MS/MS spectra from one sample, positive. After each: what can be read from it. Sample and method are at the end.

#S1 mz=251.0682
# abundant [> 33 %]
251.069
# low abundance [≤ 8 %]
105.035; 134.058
Best ion formula, uncertain: C14H12NaO3+. Another ion of the same compound would help confirm this. Elutes at 5.3 min.

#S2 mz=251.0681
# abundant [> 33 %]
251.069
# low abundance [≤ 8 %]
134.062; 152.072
Best ion formula, uncertain: C14H12NaO3+. Another ion of the same compound would help confirm this. Elutes at 5.3 min.

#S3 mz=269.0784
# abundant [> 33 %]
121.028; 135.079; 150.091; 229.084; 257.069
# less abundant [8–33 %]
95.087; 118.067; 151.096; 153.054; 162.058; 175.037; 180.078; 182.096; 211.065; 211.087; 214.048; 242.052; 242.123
Best ion formula, uncertain: C14H14NaO4+. This scan alone may not settle the call. Elutes at 5.4 min.

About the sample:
Organism: Citrus sinensis
Mass spectrometer: maXis 4G
Preparation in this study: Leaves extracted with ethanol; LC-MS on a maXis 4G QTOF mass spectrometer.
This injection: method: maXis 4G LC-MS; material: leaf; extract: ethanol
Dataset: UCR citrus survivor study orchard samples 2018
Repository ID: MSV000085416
